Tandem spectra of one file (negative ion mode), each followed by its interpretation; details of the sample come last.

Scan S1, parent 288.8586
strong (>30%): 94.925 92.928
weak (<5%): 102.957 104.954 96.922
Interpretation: Reads as inorganic or metal-containing ion. Energy setting: 50.

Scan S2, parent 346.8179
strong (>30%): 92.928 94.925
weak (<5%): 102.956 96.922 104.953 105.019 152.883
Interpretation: Reads as inorganic or metal-containing ion. Energy setting: 50.

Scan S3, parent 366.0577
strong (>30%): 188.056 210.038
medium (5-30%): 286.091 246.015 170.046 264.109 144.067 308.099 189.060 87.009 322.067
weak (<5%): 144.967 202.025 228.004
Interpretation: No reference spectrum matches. No formula scored well. Mass differences fit HPO3 to 286.091. Low-mass fragments fit 170.046 C7H8NO4-, 144.067 C6H10NO3-, 87.009 C3H3O3-. Energy setting: 25.

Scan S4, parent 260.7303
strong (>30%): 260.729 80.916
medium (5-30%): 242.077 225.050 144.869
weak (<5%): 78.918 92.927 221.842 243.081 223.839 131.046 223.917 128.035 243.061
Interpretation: Reads as inorganic or metal-containing ion. Energy setting: 10.

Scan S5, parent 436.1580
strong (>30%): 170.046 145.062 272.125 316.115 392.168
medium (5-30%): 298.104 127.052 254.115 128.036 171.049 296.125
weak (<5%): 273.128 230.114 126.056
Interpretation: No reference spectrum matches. Tentative formulas, best first: C17H30N3O6S2-, score 0.51. The first would be C17H31N3O6S2 as [M-H]-. Under C17H30N3O6S2-: peaks explained: 392.168 C16H30N3O4S2-, 316.115 C13H22N3O2S2-, 254.115 C11H16N3O4-, 170.046 C7H8NO4-, 145.062 C5H9N2O3-, 128.036 C5H6NO3-, 127.052 C5H7N2O2-. Mass differences fit CO2 to 392.168. Energy setting: 30.

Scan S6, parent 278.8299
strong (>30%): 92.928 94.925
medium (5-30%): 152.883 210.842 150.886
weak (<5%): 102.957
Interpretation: Reads as inorganic or metal-containing ion. Energy setting: 20.

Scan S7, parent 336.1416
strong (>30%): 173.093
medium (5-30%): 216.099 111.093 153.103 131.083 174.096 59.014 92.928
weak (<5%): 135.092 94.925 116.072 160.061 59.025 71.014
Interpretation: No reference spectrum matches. Tentative formulas, best first: C12H22N3O8-, score 0.59. Under C12H22N3O8-: main product ions: 216.099 C8H14N3O4-, 173.093 C7H13N2O3-, 153.103 C8H13N2O-, 131.083 C5H11N2O2-, 111.093 C6H11N2-, 59.014 C2H3O2-. Energy setting: 30.

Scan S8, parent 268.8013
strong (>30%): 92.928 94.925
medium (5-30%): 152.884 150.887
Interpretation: Reads as inorganic or metal-containing ion. Energy setting: 25.

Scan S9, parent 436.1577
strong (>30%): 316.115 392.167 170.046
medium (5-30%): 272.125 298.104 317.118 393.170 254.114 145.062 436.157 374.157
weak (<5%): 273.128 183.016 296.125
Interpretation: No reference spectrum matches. Tentative formulas, best first: C17H30N3O6S2-, score 0.48. Mass differences fit CO2 to 392.167. Low-mass fragments fit 145.062 C5H9N2O3-. Energy setting: 20.

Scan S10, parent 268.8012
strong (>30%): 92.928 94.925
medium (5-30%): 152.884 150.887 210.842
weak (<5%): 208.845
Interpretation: Reads as inorganic or metal-containing ion. Energy setting: 20.

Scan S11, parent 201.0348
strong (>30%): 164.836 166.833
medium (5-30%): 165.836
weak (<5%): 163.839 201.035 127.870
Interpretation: Reads as inorganic or metal-containing ion. Energy setting: 20.

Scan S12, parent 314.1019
strong (>30%): 278.124 [C11H20NO7- (HCl lost)] 167.021 188.093 [C8H14NO4-]
medium (5-30%): 116.072 [C5H10NO2-] 279.128 314.100 [C11H21ClNO7- (precursor)]
weak (<5%): 101.024 161.046
Interpretation: Best ion formula, uncertain: C11H21ClNO7-. This ion alone may not settle the call. Energy setting: 10.

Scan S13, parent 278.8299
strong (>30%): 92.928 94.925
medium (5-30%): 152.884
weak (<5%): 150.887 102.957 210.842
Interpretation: Reads as inorganic or metal-containing ion. Energy setting: 25.

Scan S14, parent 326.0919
strong (>30%): 206.049 [C7H12NO4S-] 326.091 [C11H20NO8S- (precursor)]
medium (5-30%): 218.103 [C9H16NO5-] 200.092 [C9H14NO4-] 110.061 [C6H8NO-] 268.801 140.071 [C7H10NO2-] 59.014 [C2H3O2-] 207.052
weak (<5%): 89.024 [C3H5O3-] 122.061 [C7H8NO-] 144.066 71.013 119.035
Interpretation: C11H20NO8S-; most likely C11H21NO8S as [M-H]-. No structure assigned. Energy setting: 10.

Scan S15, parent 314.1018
strong (>30%): 116.072 [C5H10NO2-]
weak (<5%): 117.075 101.024 167.021 124.015 73.029
Interpretation: Best ion formula, uncertain: C11H21ClNO7-. This ion alone may not settle the call. Energy setting: 50.

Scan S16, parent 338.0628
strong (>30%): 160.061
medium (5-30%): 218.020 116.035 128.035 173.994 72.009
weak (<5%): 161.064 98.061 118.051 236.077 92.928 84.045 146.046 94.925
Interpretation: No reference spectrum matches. No formula scored well. Low-mass fragments fit 160.061 C6H10NO4-, 128.035 C5H6NO3-, 116.035 C4H6NO3-, 72.009 C2H2NO2-. Energy setting: 30.

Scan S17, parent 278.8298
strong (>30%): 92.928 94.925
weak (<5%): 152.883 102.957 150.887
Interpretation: Reads as inorganic or metal-containing ion. Energy setting: 30.

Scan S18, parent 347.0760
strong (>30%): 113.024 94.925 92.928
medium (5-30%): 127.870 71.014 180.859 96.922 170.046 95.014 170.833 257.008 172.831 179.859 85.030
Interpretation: Reads as inorganic or metal-containing ion. Energy setting: 30.

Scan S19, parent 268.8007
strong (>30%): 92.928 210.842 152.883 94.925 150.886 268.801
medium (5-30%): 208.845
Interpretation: Reads as inorganic or metal-containing ion. Energy setting: 10.

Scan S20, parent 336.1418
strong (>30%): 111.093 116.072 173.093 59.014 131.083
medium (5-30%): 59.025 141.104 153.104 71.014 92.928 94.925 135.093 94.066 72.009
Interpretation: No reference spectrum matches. Tentative formulas, best first: C12H22N3O8-, score 0.24. Low-mass fragments fit 173.093 C7H13N2O3-, 141.104 C7H13N2O-, 135.093 C8H11N2-, 131.083 C5H11N2O2-, 116.072 C5H10NO2-, 111.093 C6H11N2-, 94.066 C6H8N-, 72.009 C2H2NO2-, 71.014 C3H3O2-, 59.014 C2H3O2-. Energy setting: 50.

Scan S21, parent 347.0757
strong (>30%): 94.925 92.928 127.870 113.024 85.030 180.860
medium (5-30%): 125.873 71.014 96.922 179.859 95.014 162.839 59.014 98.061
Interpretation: Reads as inorganic or metal-containing ion. Energy setting: 50.

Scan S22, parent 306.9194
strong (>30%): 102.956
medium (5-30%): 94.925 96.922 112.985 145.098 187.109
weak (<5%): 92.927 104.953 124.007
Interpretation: Reads as inorganic or metal-containing ion. Energy setting: 50.

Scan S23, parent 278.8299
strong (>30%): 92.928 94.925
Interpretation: Reads as inorganic or metal-containing ion. Energy setting: 50.

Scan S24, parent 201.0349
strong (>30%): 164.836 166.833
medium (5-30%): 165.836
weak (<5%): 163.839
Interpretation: Reads as inorganic or metal-containing ion. Energy setting: 30.

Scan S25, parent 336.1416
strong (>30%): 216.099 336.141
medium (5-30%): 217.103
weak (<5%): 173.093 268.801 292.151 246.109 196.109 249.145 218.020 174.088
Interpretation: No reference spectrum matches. Tentative formulas, best first: C12H22N3O8-, score 0.75. Under C12H22N3O8-: fragments: 216.099 C8H14N3O4-, 173.093 C7H13N2O3-. Energy setting: 10.

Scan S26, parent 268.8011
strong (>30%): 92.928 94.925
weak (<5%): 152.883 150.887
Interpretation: Reads as inorganic or metal-containing ion. Energy setting: 30.

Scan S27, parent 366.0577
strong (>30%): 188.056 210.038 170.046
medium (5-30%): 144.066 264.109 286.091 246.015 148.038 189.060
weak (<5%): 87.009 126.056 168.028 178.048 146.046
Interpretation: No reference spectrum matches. No formula scored well. Mass differences fit HPO3 to 286.091. Low-mass fragments fit 170.046 C7H8NO4-, 144.066 C6H10NO3-. Energy setting: 30.

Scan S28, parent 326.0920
strong (>30%): 206.049 [C7H12NO4S-] 110.061 [C6H8NO-]
medium (5-30%): 59.014 [C2H3O2-] 140.071 [C7H10NO2-] 122.061 [C7H8NO-] 71.014 [C3H3O2-] 89.024 [C3H5O3-] 200.093 [C9H14NO4-] 218.103 [C9H16NO5-] 92.928 62.991 [CH3OS-] 174.059 [C7H12NO2S-]
weak (<5%): 207.053 94.925
Interpretation: C11H20NO8S-; most likely C11H21NO8S as [M-H]-. No structure assigned. Energy setting: 20.

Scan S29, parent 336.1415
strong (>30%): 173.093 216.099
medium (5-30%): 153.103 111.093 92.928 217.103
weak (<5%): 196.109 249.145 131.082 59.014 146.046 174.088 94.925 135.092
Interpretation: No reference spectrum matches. Tentative formulas, best first: C12H22N3O8-, score 0.70. Under C12H22N3O8-: fragments: 249.145 C10H21N2O5-, 216.099 C8H14N3O4-, 196.109 C9H14N3O2-, 173.093 C7H13N2O3-, 153.103 C8H13N2O-, 131.082 C5H11N2O2-, 111.093 C6H11N2-, 59.014 C2H3O2-. Energy setting: 25.

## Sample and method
Species named by the depositors: Homo sapiens
Data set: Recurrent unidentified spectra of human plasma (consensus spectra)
